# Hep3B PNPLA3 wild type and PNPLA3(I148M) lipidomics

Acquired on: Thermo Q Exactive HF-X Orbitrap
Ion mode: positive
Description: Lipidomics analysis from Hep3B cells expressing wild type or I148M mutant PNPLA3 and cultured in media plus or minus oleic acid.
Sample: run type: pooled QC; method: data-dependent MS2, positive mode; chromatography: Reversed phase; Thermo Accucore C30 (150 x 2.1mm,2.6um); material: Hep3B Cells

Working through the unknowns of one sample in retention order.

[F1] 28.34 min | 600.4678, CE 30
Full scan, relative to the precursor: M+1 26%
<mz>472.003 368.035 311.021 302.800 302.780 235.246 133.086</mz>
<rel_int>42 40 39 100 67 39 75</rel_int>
Best ion formula, uncertain: C30H66NO10+. Some main peaks are unassigned, so the spectrum may be mixed.

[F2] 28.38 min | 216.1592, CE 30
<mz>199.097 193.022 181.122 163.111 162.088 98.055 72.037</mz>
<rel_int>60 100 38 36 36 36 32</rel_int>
Best ion formula, uncertain: C11H22NO3+. This spectrum alone may not be enough to confirm it. Some main peaks are unassigned, so the spectrum may be mixed. The spectrum may be mixed.

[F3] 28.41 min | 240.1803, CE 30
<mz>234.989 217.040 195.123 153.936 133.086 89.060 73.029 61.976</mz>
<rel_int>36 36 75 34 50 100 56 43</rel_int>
<annotation>"" "" "C8H19O5+" "" "" "C4H9O2+" "C3H5O2+" ""</annotation>
Best ion formula, uncertain: C10H26NO5+. This spectrum alone may not be enough to confirm it. (p = 0.82) The spectrum may be mixed.
Chance of each structure for C10H22O5 [M+NH4]+: 0.36 3,6,9,12-Tetraoxatetradecan-1-ol, CCOCCOCCOCCOCCO; 0.64 other

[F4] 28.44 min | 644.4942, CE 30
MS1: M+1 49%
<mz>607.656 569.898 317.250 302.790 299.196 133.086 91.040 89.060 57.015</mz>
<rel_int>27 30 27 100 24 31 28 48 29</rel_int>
Best ion formula, uncertain: C32H70NO11+. This scan alone may not settle the call. Some main peaks are unassigned, so the spectrum may be mixed.

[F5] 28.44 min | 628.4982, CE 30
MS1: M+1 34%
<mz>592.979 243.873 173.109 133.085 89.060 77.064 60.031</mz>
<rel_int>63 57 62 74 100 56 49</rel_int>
Best ion formula, uncertain: C32H70NO10+. Some main peaks are unassigned, so the spectrum may be mixed.

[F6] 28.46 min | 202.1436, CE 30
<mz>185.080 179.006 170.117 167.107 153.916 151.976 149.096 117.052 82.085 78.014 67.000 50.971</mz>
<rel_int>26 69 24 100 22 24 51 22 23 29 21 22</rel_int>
Best ion formula, uncertain: C10H20NO3+. This spectrum alone may not be enough to confirm it. The spectrum may be mixed.

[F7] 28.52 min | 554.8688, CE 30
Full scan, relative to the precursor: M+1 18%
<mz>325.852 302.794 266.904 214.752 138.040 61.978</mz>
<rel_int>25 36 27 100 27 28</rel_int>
Likely inorganic or metal-containing ion. (p = 0.65)

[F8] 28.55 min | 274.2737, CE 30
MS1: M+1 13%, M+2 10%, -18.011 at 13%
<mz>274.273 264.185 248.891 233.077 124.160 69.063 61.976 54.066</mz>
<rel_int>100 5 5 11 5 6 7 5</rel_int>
Best ion formula, uncertain: C16H36NO2+.

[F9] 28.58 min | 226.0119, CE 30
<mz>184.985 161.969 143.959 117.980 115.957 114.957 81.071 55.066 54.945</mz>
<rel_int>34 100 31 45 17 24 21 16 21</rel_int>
Likely inorganic or metal-containing ion. (p = 0.80) The spectrum may be mixed.

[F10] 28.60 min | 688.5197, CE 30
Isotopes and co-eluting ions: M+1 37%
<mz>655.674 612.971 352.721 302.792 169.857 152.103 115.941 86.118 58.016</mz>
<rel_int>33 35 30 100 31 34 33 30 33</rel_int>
Likely inorganic or metal-containing ion. (p = 0.65)

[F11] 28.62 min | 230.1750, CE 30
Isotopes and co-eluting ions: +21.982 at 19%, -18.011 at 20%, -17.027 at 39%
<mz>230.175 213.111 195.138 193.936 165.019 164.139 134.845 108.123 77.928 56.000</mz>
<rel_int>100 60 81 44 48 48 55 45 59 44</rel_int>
Best ion formula, uncertain: C12H24NO3+. Some main peaks are unassigned, so the spectrum may be mixed.

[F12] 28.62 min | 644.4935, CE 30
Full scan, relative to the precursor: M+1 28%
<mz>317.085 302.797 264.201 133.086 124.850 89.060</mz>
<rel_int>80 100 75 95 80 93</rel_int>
C32H70NO11+; most likely C32H66O11 as [M+NH4]+. No structure assigned.

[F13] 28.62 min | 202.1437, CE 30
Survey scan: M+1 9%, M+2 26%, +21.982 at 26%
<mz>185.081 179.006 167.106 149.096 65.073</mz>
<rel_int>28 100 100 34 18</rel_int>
Best ion formula, uncertain: C10H20NO3+. This spectrum alone may not be enough to confirm it.

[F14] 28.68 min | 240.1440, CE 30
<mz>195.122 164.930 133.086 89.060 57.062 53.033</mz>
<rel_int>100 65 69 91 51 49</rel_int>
<annotation>"C8H19O5+" "" "C6H13O3+" "C4H9O2+" "" ""</annotation>
Best ion formula, uncertain: C9H22NO6+. This spectrum alone may not be enough to confirm it. (p = 0.84) The spectrum may be mixed.
Chance of each structure for C9H18O6 [M+NH4]+: 0.44 2-[2-[2-(2-hydroxyethoxy)ethoxy]ethoxy]ethyl formate, O=COCCOCCOCCOCCO; 0.56 other

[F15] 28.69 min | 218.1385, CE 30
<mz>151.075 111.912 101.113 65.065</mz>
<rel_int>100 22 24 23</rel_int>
<annotation>"C9H11O2+" "" "" ""</annotation>
Best ion formula, uncertain: C10H20NO4+. (p = 0.85) The spectrum may be mixed.

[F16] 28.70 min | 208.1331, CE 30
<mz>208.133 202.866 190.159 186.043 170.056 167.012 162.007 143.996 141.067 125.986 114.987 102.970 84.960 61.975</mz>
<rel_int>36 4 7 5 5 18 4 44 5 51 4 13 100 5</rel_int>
Best ion formula, uncertain: C12H18NO2+. This spectrum alone may not be enough to confirm it. Some main peaks are unassigned, so the spectrum may be mixed. The spectrum may be mixed.

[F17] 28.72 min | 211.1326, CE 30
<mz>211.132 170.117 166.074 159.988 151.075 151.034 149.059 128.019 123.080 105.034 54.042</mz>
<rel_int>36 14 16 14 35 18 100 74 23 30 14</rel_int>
<annotation>"C12H19O3+ precursor" "" "" "" "C9H11O2+" "" "C9H9O2+" "" "C8H11O+" "C7H5O+" ""</annotation>
Best ion formula, uncertain: C12H19O3+. This spectrum alone may not be enough to confirm it. (p = 0.80) The spectrum may be mixed.

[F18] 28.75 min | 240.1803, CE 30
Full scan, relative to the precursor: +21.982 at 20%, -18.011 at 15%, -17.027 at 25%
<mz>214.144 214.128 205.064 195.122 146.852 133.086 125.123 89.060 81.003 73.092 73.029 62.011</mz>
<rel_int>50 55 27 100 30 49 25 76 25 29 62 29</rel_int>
Best ion formula, uncertain: C10H26NO5+. This spectrum alone may not be enough to confirm it. Some main peaks are unassigned, so the spectrum may be mixed.

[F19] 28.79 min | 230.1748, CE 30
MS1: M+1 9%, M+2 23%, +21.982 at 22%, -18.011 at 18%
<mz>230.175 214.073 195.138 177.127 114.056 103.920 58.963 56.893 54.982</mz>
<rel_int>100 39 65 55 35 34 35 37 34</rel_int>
Best ion formula, uncertain: C12H24NO3+.

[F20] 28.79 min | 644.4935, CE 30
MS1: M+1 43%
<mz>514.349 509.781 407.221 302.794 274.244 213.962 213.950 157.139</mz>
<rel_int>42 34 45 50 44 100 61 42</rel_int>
Best ion formula, uncertain: C32H70NO11+. This scan alone may not settle the call. Some main peaks are unassigned, so the spectrum may be mixed.

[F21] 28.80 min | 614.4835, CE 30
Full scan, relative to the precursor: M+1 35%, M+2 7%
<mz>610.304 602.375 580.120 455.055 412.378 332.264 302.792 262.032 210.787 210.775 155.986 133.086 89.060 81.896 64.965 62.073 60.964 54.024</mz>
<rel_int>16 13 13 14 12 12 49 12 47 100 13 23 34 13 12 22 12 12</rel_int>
Formula: undetermined. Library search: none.

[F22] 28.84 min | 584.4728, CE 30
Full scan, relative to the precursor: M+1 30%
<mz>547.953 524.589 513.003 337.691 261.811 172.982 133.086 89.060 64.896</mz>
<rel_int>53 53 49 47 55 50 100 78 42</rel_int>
Best ion formula, uncertain: C30H66NO9+. Some main peaks are unassigned, so the spectrum may be mixed.

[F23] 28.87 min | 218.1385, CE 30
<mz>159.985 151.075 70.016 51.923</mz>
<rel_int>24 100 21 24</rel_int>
<annotation>"" "C9H11O2+" "" ""</annotation>
Best ion formula, uncertain: C10H20NO4+. (p = 0.85) The spectrum may be mixed.

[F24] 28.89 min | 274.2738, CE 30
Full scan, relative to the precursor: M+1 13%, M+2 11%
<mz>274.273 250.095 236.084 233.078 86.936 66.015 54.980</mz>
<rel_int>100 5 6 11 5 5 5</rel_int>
Best ion formula, uncertain: C16H36NO2+.

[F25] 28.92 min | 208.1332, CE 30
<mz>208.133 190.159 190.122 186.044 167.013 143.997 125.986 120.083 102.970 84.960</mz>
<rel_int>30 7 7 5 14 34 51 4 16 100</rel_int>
Best ion formula, uncertain: C12H18NO2+. This spectrum alone may not be enough to confirm it. Some main peaks are unassigned, so the spectrum may be mixed. The spectrum may be mixed.

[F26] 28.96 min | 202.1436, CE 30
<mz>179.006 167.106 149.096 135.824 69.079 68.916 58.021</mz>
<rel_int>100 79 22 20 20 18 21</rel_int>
Best ion formula, uncertain: C10H20NO3+. This spectrum alone may not be enough to confirm it. The spectrum may be mixed.

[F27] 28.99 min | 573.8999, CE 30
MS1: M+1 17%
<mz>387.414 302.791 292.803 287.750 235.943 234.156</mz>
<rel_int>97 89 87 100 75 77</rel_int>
Likely inorganic or metal-containing ion. (p = 0.65)
